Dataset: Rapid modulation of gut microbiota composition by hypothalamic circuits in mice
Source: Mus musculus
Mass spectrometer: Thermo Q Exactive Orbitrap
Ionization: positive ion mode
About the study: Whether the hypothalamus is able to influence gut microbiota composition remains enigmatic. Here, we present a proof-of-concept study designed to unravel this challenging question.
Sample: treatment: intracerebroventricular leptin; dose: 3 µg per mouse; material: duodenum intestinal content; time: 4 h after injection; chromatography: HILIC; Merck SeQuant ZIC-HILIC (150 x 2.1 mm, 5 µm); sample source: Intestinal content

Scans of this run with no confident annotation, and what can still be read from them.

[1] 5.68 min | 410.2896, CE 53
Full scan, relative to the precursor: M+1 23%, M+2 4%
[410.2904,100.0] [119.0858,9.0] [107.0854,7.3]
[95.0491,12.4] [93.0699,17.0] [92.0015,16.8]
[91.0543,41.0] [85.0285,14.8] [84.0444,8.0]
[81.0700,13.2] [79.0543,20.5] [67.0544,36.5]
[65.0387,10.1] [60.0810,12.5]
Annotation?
Fragments: 91.0543 C7H7+, 79.0543 C6H7+, 67.0544 C5H7+. A weak lead: CAR 16:3;O, C23H39NO5, [M+H]+.

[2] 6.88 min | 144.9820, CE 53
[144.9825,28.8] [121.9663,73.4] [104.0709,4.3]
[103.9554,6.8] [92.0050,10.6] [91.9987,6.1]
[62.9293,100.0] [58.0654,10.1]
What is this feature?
Likely inorganic or metal-containing ion.

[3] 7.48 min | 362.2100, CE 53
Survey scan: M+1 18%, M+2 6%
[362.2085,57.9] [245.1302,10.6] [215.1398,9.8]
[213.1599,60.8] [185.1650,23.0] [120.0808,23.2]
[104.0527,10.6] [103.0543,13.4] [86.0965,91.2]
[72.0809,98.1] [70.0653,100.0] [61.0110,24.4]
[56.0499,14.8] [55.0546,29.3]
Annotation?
By mass alone: 120.0808 C8H10N+, 86.0965 C5H12N+, 72.0809 C4H10N+, 70.0653 C4H8N+, 55.0546 C4H7+. Commonly read as 120.0808 (phenylalanine immonium), 86.0965 (leucine or isoleucine immonium), 70.0653 (proline immonium), though other structures fit. Candidate ion formulas, none certain: C16H32N3O4S+ (94% of fragment height).

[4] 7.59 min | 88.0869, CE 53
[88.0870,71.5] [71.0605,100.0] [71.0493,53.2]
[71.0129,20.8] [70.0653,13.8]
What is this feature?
Precursor loses NH3 to 71.0605. [M+H]+ of C3H9N3; best candidate, uncertain: 1,1-Dimethylguanidine, CN(C)C(=N)N. Class: Organonitrogen compounds. The spectrum may be mixed.
Chance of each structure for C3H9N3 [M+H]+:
61% 1,1-Dimethylguanidine, CN(C)C(=N)N
39% other

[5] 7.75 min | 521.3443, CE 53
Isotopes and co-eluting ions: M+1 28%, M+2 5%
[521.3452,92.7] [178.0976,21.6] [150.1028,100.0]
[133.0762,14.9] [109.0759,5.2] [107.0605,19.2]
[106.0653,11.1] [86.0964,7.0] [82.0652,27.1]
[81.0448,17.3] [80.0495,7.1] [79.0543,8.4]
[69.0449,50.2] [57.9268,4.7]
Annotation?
By mass alone: 150.1028 C8H12N3+, 107.0605 C6H7N2+, 82.0652 C5H8N+, 81.0448 C4H5N2+, 69.0449 C3H5N2+. Candidate ion formulas, none certain: C26H45N6O5+ (97% of fragment height).

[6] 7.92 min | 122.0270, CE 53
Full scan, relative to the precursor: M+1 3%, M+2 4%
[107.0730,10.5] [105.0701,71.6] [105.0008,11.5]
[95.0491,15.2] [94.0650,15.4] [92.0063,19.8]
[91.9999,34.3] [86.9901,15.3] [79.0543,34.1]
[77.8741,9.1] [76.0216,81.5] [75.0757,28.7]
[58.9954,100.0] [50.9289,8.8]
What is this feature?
Precursor loses NH3 to 105.0008, H2O + NH3 to 86.9901, CH2O2 to 76.0216. Cysteine, NC(CS)C(=O)O; C3H7NO2S, [M+H]+. No standard was run.

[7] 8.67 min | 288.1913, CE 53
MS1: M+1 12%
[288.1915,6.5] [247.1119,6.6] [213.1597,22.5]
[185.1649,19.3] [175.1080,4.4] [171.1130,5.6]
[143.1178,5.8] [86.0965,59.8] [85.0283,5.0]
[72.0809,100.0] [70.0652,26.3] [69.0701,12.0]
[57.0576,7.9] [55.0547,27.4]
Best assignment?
Precursor loses C2H5NO2 to 213.1597. [M+H]+ of C13H25N3O4; a weak lead is Ile-Val-Gly, CCC(C)C(N)C(=O)NC(C(=O)NCC(=O)O)C(C)C or something close to it. Class: Polypeptides.
Chance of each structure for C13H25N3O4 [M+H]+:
43% Ile-Val-Gly, CCC(C)C(N)C(=O)NC(C(=O)NCC(=O)O)C(C)C
4% Val-Ile-Gly, CCC(C)C(NC(=O)C(N)C(C)C)C(=O)NCC(=O)O
53% other

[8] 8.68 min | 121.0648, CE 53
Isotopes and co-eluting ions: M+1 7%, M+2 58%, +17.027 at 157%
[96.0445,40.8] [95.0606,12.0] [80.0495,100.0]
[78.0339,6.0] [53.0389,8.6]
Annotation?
Composition C8H9O+; not identified further. This scan alone may not settle the call. Some main peaks are unassigned, so the spectrum may be mixed.

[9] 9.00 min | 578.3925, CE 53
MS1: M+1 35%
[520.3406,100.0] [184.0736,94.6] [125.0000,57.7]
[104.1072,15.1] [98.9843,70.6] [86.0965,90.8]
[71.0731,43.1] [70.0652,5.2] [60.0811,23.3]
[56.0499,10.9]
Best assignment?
By mass alone: 104.1072 C5H14NO+, 86.0965 C5H12N+, 70.0652 C4H8N+, 60.0811 C3H10N+, 56.0499 C3H6N+. Commonly read as 104.1072 (choline), though other structures fit. Candidate ion formulas, none certain: C28H57N3O7P+ (94% of fragment height).

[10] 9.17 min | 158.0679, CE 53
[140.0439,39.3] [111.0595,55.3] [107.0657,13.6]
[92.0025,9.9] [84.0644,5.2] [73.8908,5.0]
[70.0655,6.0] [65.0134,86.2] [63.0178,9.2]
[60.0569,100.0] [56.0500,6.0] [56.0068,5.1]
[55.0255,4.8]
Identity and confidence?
By mass alone: 56.0500 C3H6N+.

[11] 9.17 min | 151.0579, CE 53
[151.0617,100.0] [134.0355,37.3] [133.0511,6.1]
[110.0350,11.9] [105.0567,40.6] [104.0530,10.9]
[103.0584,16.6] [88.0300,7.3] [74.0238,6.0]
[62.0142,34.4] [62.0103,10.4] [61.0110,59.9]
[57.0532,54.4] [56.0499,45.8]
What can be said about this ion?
By mass alone: 74.0238 C2H4NO2+, 56.0499 C3H6N+. The spectrum may be mixed.

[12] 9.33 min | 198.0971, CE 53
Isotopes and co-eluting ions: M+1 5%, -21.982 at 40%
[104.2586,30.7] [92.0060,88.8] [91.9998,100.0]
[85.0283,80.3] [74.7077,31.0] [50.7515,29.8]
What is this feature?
Ion formula probably C6H16NO6+. Some main peaks are unassigned, so the spectrum may be mixed.

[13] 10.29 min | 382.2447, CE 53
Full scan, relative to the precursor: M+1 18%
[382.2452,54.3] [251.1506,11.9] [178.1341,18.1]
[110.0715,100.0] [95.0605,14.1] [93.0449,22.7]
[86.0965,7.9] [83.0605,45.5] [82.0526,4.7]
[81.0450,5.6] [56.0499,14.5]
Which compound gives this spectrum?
Main product ions: 110.0715 C5H8N3+, 93.0449 C5H5N2+, 83.0605 C4H7N2+. [M+H]+ of C18H31N5O4; a weak lead is CCC(C)C(N)C(=O)NC(Cc1cnc[nH]1)C(=O)NC(CC(C)C)C(=O)O or something close to it. Class: Polypeptides.
Chance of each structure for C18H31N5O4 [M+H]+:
15% CC(C)CC(N)C(=O)NC(Cc1cnc[nH]1)C(=O)NC(CC(C)C)C(=O)O
9% CCC(C)C(NC(=O)C(Cc1cnc[nH]1)NC(=O)C(N)CC(C)C)C(=O)O
5% CCC(C)C(N)C(=O)NC(Cc1cnc[nH]1)C(=O)NC(CC(C)C)C(=O)O
4% CCC(C)C(N)C(=O)NC(Cc1cnc[nH]1)C(=O)NC(C(=O)O)C(C)CC
67% other

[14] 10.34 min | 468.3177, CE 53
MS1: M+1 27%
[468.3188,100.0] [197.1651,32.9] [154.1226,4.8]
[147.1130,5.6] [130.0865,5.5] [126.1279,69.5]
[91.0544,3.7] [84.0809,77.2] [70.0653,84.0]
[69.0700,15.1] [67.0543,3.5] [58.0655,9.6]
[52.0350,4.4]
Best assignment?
By mass alone: 126.1279 C8H16N+, 84.0809 C5H10N+, 70.0653 C4H8N+, 69.0700 C5H9+, 58.0655 C3H8N+. Commonly read as 84.0809 (lysine or pipecolate immonium), 70.0653 (proline immonium), though other structures fit. Candidate ion formulas, none certain: C23H42N5O5+ (92% of fragment height). Top candidate: [M+H]+ of C23H41N5O5.

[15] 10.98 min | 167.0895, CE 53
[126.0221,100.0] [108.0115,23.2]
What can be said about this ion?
Ion formula probably C9H12NO2+. What was isolated is the M+1 isotope of that ion. The spectrum may be mixed.

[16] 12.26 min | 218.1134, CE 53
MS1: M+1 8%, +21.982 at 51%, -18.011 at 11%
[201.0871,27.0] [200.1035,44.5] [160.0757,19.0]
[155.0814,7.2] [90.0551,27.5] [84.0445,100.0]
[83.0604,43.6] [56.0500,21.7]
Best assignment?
Precursor loses NH3 to 201.0871, H2O to 200.1035. [M+H]+ of C8H15N3O4; a weak lead is H-Gln-Ala-OH, CC(NC(=O)C(N)CCC(N)=O)C(=O)O or something close to it. Class: Carboxylic acids and derivatives.
Chance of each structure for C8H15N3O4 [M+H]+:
50% H-Gln-Ala-OH, CC(NC(=O)C(N)CCC(N)=O)C(=O)O
50% other

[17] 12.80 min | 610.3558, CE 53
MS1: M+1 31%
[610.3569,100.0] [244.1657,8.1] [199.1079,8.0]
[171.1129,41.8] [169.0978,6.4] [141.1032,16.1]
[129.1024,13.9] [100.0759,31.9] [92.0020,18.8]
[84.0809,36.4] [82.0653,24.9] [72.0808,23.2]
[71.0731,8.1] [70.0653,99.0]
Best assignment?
By mass alone: 171.1129 C8H15N2O2+, 100.0759 C5H10NO+, 84.0809 C5H10N+, 82.0653 C5H8N+, 70.0653 C4H8N+. Commonly read as 84.0809 (lysine or pipecolate immonium), 70.0653 (proline immonium), though other structures fit. Candidate ion formulas, none certain: C28H48N7O8+ (89% of fragment height).

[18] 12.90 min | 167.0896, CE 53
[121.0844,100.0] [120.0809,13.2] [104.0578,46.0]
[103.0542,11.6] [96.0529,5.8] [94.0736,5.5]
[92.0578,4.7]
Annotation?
Precursor loses CH2O2 to 121.0844. Composition C9H12NO2+; not identified further. What was isolated is the M+1 isotope of that ion.

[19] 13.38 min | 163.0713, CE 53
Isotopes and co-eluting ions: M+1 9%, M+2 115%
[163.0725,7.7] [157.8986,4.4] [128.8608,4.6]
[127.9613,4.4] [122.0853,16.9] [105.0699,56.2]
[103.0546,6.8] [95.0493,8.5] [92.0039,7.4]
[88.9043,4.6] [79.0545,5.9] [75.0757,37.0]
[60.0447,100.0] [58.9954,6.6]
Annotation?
[M+H]+ of C5H10N2O4; probably Glycyl-serine, NCC(=O)NC(CO)C(=O)O or a near isomer. Some main peaks are unassigned, so the spectrum may be mixed.

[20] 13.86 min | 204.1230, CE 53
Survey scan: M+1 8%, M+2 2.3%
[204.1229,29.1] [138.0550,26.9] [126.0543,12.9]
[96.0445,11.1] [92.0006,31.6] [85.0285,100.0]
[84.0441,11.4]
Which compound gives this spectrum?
[M]+ of C9H18NO4; a weak lead is Acetylcarnitine, CC(=O)OC(CC(=O)O)C[N+](C)(C)C or something close to it.
Chance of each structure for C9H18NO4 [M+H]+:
30% Acetylcarnitine, CC(=O)OC(CC(=O)O)C[N+](C)(C)C
70% other

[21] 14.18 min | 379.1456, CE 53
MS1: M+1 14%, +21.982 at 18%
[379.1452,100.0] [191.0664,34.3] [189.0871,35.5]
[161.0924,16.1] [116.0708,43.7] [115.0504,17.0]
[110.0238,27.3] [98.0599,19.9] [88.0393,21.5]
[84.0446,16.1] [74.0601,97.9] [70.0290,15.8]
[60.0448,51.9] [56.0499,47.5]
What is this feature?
Ion formula probably C13H23N4O9+.

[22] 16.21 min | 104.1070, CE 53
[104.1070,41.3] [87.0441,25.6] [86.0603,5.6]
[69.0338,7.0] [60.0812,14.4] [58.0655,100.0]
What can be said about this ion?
Precursor loses C2H6O to 58.0655. Composition C5H14NO+; not identified further. This scan alone may not settle the call. The spectrum may be mixed.

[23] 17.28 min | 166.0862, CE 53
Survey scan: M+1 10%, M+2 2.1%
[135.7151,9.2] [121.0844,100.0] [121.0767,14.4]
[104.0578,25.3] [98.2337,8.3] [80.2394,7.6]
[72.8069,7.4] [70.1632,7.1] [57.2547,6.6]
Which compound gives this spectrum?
Ion formula probably C9H12NO2+. Some main peaks are unassigned, so the spectrum may be mixed.

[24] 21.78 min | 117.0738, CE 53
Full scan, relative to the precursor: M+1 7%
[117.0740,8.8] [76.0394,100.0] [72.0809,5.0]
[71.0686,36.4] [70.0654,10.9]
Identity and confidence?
Precursor loses CH2O2 to 71.0686. [M+H]+ of C5H9NO2; best candidate, uncertain: Proline, O=C(O)C1CCCN1. What was isolated is the M+1 isotope of that ion.

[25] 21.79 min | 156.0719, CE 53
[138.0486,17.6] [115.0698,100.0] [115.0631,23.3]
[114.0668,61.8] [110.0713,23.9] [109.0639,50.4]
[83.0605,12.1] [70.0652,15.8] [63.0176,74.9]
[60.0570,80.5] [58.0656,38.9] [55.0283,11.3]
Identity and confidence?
By mass alone: 83.0605 C4H7N2+.

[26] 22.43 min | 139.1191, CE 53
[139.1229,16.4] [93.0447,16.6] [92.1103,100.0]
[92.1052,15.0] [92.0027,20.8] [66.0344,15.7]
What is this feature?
Unknown.

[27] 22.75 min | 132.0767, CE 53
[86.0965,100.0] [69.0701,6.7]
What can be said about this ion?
Composition C4H10N3O2+; not identified further. Some main peaks are unassigned, so the spectrum may be mixed. The spectrum may be mixed.

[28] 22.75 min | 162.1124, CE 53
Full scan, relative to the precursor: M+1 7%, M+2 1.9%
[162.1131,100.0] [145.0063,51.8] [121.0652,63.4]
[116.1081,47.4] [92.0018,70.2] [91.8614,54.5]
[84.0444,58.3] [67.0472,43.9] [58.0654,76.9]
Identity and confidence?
Precursor loses CH2O2 to 116.1081. Ion formula probably C7H16NO3+. Some main peaks are unassigned, so the spectrum may be mixed.

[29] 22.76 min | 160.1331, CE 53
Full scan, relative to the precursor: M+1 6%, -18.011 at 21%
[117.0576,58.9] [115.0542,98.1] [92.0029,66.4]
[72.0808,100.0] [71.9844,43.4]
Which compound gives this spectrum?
Ion formula probably C8H18NO2+.
